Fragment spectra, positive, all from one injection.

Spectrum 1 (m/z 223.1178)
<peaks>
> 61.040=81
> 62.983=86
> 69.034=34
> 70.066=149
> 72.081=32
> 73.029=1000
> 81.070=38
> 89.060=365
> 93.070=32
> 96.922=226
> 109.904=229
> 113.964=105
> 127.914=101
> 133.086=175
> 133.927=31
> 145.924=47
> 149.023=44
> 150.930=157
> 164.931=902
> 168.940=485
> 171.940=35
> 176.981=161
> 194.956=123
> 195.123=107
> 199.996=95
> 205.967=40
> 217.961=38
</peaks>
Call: Neutral losses: CO to 195.123. By mass alone: 89.060 C4H9O2+, 73.029 C3H5O2+, 70.066 C4H8N+. Commonly read as 89.060 (polyethylene glycol unit), though other structures fit. Formula: undetermined. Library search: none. tR 24 s.

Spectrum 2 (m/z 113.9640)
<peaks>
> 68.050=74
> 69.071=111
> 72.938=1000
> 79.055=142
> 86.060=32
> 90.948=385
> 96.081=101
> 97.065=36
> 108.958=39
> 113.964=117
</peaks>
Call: Reads as iron adduct ion (FeC2H4NO+). (p = 0.97). tR 24 s.

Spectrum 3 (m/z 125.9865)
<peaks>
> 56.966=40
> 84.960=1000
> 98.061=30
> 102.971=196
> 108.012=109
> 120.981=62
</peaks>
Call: Reads as calcium adduct ion (CaC3H4NO2+). (p = 0.65). tR 24 s.

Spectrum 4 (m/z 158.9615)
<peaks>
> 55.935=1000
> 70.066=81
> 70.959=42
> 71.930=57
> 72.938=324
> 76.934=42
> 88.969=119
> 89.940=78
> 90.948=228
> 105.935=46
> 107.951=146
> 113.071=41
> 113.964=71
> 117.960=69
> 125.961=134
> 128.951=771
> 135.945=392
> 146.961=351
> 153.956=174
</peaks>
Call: Likely inorganic or metal-containing ion. (p = 0.80). tR 25 s.

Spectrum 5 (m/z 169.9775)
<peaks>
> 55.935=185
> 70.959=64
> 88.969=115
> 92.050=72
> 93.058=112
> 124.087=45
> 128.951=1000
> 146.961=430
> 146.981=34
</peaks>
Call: Likely inorganic or metal-containing ion. (p = 0.80). tR 25 s.

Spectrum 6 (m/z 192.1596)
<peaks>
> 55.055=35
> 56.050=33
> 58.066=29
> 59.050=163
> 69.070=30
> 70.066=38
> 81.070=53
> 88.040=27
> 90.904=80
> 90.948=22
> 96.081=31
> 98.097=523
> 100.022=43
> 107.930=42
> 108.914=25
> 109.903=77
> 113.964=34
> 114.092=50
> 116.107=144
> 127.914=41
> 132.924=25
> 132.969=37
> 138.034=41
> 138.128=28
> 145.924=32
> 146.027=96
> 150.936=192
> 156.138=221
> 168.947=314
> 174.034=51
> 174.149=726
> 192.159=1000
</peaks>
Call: Neutral losses: H2O to 174.149, 2 H2O to 156.138. Assigned ions: 174.149 C9H20NO2+, 156.138 C9H18NO+, 98.097 C6H12N+, 59.050 C3H7O+. [M+H]+ of C9H21NO3; best candidate, uncertain: Triisopropanolamine, CC(O)CN(CC(C)O)CC(C)O. Class: Organonitrogen compounds. (p = 0.65). tR 25 s.
Ranked candidates for C9H21NO3 [M+H]+: Triisopropanolamine, CC(O)CN(CC(C)O)CC(C)O 65%; 1-[2-hydroxypropan-2-yl(1-hydroxypropyl)amino]propan-1-ol, CCC(O)N(C(O)CC)C(C)(C)O 3%; not listed 32%

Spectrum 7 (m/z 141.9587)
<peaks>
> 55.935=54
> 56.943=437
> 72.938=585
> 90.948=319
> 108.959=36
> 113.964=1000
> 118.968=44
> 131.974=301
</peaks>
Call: Likely inorganic or metal-containing ion. (p = 0.80). tR 25 s.

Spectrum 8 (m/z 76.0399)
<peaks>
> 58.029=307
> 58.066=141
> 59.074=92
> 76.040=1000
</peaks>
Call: Neutral losses: H2O to 58.029. Best ion formula, uncertain: C2H6NO2+. (p = 0.83). tR 25 s.
Ranked candidates for C2H5NO2 [M+H]+: Glycine, NCC(=O)O 18%; 2-hydroxyacetamide, NC(=O)CO 10%; 2-aminooxiran-2-ol, NC1(O)CO1 5%; 3-aminooxiran-2-ol, NC1OC1O 4%; Acetohydroxamic acid, CC(=O)NO 4%; not listed 59%

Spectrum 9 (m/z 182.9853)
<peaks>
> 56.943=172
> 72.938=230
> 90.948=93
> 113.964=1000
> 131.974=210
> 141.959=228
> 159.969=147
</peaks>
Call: Likely inorganic or metal-containing ion. (p = 0.80). tR 26 s.

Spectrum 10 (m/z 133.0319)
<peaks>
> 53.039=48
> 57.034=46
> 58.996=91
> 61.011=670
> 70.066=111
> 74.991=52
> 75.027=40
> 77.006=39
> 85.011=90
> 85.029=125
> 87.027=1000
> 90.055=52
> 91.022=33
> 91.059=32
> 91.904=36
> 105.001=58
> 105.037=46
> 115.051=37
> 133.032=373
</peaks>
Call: Neutral losses: CH2O2 to 87.027, CH4S to 85.029. By mass alone: 85.029 C4H5O2+. Formula: undetermined. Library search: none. tR 26 s.

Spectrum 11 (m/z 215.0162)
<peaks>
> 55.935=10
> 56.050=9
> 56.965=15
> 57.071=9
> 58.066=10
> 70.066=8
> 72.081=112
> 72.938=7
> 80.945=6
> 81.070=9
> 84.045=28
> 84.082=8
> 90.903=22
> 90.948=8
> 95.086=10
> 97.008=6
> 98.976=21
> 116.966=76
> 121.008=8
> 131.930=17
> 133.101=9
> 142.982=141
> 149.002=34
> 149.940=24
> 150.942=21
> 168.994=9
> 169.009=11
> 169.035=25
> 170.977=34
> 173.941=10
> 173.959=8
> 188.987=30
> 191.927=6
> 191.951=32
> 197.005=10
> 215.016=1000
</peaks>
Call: Best ion formula, uncertain: C6H8NaO7+. This scan alone may not settle the call. tR 27 s.

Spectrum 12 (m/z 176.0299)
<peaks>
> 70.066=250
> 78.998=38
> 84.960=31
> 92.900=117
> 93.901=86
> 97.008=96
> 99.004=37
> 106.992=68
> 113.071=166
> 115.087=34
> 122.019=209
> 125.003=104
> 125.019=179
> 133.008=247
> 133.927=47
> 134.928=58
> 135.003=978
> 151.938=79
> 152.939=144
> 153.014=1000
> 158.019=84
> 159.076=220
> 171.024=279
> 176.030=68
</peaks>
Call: Formula: undetermined. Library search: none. tR 27 s.

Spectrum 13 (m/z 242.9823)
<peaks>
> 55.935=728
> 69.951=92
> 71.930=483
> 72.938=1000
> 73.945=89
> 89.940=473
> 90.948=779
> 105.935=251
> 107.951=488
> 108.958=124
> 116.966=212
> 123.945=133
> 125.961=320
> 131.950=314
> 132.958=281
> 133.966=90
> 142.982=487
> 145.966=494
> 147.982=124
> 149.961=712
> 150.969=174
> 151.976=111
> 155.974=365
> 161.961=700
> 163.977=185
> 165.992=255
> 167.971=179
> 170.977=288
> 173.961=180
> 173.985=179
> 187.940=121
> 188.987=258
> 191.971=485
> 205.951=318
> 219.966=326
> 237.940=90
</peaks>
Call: Likely inorganic or metal-containing ion. (p = 0.80). tR 27 s.

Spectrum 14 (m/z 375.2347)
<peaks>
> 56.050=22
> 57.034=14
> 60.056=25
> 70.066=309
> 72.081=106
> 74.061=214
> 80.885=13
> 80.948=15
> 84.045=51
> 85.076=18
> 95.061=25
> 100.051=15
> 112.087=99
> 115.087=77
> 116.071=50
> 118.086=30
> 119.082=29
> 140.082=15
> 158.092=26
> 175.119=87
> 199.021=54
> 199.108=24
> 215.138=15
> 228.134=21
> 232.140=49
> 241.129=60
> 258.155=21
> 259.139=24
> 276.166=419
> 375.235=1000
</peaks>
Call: Tentatively Thr-Arg-Val, CC(C)C(NC(=O)C(CCCN=C(N)N)NC(=O)C(N)C(C)O)C(=O)O or a related isomer (C15H30N6O5, [M+H]+). Class: Polypeptides. (p = 0.51). tR 28 s.
Ranked candidates for C15H30N6O5 [M+H]+: Thr-Arg-Val, CC(C)C(NC(=O)C(CCCN=C(N)N)NC(=O)C(N)C(C)O)C(=O)O 40%; not listed 60%

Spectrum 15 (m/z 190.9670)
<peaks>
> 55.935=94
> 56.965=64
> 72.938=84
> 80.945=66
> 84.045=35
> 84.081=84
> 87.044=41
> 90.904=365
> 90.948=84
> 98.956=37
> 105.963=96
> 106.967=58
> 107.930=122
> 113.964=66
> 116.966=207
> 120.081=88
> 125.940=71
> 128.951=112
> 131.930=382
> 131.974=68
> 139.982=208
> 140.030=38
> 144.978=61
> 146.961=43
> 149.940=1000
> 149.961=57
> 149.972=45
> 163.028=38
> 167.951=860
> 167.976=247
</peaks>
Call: Likely inorganic or metal-containing ion. (p = 0.80). tR 28 s.

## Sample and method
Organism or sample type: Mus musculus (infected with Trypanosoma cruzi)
Mass spectrometer: Q Exactive
Preparation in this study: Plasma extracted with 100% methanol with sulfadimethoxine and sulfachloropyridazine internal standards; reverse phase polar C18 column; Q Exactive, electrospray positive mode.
Health: acute Chagas disease
Extract: methanol (100%)
Material: blood plasma
Latitude and longitude as deposited: 35.19 N, 97.44 W
Method: polar C18, positive mode, Q Exactive
Treatment: benznidazole
Dataset: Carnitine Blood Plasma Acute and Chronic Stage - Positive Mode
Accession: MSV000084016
